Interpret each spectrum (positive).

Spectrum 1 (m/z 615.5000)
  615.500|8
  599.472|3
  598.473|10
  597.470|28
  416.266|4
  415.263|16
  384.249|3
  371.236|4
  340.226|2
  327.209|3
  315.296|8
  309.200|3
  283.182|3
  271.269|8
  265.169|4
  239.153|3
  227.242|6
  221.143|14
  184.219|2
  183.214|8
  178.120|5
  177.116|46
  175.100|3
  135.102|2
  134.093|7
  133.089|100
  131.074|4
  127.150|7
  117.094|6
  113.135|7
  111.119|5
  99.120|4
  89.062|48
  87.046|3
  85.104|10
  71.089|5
By mass alone: 127.150 C9H19+, 111.119 C8H15+. It comes off at 441 s.

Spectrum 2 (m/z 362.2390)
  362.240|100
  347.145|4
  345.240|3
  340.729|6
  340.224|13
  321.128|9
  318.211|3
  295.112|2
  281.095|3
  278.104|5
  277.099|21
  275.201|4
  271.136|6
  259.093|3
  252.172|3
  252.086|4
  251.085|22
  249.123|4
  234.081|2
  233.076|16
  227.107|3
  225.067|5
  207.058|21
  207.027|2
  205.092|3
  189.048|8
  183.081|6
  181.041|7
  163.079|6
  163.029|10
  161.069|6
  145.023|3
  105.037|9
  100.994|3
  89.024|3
Reads as calcium adduct ion (CaC17H39N2OCl+). Estimated probability 0.65. It comes off at 448 s.

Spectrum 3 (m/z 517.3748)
  517.380|100
  515.378|2
  515.325|4
  461.288|1
  449.172|1
  419.232|1
  375.201|1 C16H32NaO8+
  333.195|1
  289.166|1 C12H26NaO6+
  277.100|1
  275.112|2
  251.082|2
  233.072|1
  221.139|1 C10H21O5+
  177.115|5
  166.094|1
  144.080|1
  134.091|1
  133.088|11 C6H13O3+
  121.066|2 C8H9O+
  89.061|5 C4H9O2+
  85.104|2
[M+Na]+ of C26H54O8; a weak lead is Dodecylheptaglycol, CCCCCCCCCCCCOCCOCCOCCOCCOCCOCCOCCO or something close to it. Likely class: Organooxygen compounds. This ion alone may not settle the call. Estimated probability 0.57. It comes off at 430 s.

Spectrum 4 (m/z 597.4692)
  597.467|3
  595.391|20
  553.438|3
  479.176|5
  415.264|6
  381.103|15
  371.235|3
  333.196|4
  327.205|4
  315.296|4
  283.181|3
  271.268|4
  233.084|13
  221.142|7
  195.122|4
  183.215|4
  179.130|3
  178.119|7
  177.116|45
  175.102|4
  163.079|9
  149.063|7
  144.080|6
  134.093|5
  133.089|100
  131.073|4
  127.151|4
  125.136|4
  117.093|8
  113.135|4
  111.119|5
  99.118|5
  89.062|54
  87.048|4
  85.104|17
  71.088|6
By mass alone: 99.118 C7H15+, 89.062 C4H9O2+. Often a marker: 89.062 (polyethylene glycol unit); isomers are possible. It comes off at 437 s.

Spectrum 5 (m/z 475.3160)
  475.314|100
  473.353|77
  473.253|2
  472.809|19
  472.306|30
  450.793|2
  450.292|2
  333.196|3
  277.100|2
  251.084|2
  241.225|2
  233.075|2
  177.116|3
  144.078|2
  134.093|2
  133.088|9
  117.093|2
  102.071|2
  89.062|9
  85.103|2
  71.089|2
Best ion formula, uncertain: C27H43N2O5+. This spectrum alone may not be enough to confirm it. Much of the strong signal is not assigned to this ion. It comes off at 431 s.

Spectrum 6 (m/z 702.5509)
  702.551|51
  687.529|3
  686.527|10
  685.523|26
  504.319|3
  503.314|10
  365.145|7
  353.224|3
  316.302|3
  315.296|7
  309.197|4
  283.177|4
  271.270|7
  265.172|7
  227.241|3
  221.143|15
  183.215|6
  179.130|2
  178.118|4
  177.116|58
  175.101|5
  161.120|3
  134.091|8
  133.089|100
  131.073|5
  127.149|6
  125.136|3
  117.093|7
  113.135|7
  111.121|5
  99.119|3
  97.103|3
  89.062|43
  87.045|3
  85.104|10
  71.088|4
Losses from the precursor: NH3 to 685.523. By mass alone: 127.149 C9H19+, 117.093 C6H13O2+. It comes off at 434 s.

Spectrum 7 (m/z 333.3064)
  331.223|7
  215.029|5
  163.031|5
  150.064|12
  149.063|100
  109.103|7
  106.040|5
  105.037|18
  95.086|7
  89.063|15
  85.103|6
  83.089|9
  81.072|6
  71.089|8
By mass alone: 109.103 C8H13+, 85.103 C6H13+. It comes off at 441 s.

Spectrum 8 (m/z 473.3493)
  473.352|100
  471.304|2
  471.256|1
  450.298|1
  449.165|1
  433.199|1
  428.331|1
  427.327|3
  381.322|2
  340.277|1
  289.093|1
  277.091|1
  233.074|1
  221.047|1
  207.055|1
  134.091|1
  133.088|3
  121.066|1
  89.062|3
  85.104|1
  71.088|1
Best ion formula, uncertain: C26H49O7+. A better scan would help confirm this. It comes off at 429 s.

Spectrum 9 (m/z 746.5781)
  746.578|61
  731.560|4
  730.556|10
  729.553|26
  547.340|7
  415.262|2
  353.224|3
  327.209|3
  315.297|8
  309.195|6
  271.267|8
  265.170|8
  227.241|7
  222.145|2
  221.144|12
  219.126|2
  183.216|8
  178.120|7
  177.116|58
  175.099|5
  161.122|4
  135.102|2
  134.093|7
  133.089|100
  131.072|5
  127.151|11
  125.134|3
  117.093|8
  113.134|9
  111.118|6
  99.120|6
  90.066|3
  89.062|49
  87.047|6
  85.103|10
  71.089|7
Losses from the precursor: NH3 to 729.553. By mass alone: 113.134 C8H17+, 111.118 C8H15+, 85.103 C6H13+. It comes off at 437 s.

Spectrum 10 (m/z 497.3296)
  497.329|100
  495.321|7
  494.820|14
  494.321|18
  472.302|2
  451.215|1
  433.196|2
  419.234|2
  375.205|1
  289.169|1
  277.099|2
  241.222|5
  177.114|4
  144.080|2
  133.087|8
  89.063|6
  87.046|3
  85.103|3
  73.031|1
By mass alone: 87.046 C4H7O2+, 85.103 C6H13+. It comes off at 431 s.

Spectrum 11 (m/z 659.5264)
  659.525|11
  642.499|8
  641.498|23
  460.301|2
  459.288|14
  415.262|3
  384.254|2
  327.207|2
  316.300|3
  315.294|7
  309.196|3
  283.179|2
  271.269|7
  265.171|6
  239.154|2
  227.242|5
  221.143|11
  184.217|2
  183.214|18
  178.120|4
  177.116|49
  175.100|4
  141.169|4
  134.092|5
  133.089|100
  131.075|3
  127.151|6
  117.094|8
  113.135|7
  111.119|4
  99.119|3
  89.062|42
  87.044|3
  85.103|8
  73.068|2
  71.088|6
By mass alone: 127.151 C9H19+, 85.103 C6H13+. It comes off at 444 s.

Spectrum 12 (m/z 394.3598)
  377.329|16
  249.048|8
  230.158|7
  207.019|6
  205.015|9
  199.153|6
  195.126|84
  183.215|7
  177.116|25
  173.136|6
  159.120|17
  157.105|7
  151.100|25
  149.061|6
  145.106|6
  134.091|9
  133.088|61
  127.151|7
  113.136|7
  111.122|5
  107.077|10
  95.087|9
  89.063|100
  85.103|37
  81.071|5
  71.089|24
By mass alone: 95.087 C7H11+, 85.103 C6H13+, 81.071 C6H9+. It comes off at 452 s.

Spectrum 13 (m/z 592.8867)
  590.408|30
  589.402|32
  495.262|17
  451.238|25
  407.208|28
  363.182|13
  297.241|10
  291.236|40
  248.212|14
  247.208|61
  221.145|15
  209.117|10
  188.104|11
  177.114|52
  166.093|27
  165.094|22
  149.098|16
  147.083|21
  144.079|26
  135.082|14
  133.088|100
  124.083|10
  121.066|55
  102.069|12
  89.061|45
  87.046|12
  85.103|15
By mass alone: 89.061 C4H9O2+, 87.046 C4H7O2+, 85.103 C6H13+. Often a marker: 89.061 (polyethylene glycol unit); isomers are possible. It comes off at 423 s.

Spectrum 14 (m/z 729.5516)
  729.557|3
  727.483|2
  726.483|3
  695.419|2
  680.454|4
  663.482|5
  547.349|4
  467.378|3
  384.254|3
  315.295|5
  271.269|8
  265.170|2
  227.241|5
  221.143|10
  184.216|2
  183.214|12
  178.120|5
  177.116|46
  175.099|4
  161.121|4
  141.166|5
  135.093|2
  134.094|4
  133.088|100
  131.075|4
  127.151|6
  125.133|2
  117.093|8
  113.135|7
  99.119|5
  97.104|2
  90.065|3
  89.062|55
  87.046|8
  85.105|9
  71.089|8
By mass alone: 117.093 C6H13O2+, 99.119 C7H15+. It comes off at 445 s.

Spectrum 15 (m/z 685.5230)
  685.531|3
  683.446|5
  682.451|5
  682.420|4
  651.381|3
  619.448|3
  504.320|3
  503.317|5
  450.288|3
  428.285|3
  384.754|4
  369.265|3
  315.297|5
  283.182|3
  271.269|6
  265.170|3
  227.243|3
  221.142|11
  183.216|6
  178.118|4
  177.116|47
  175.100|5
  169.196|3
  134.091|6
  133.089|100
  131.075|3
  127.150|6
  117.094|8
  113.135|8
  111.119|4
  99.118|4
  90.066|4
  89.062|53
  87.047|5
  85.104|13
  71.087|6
By mass alone: 127.150 C9H19+, 113.135 C8H17+, 89.062 C4H9O2+, 71.087 C5H11+. Often a marker: 89.062 (polyethylene glycol unit); isomers are possible. It comes off at 438 s.

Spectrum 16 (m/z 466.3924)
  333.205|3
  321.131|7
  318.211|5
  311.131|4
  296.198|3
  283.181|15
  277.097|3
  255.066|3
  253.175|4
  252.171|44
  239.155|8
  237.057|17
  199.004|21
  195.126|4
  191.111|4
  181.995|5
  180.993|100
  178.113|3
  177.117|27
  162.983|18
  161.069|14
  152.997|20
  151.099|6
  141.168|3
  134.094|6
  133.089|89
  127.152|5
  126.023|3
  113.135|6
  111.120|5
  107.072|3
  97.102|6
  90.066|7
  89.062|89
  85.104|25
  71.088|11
By mass alone: 113.135 C8H17+, 97.102 C7H13+. It comes off at 451 s.

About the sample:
Sample origin: Homo sapiens
Acquired on: maXis
Preparation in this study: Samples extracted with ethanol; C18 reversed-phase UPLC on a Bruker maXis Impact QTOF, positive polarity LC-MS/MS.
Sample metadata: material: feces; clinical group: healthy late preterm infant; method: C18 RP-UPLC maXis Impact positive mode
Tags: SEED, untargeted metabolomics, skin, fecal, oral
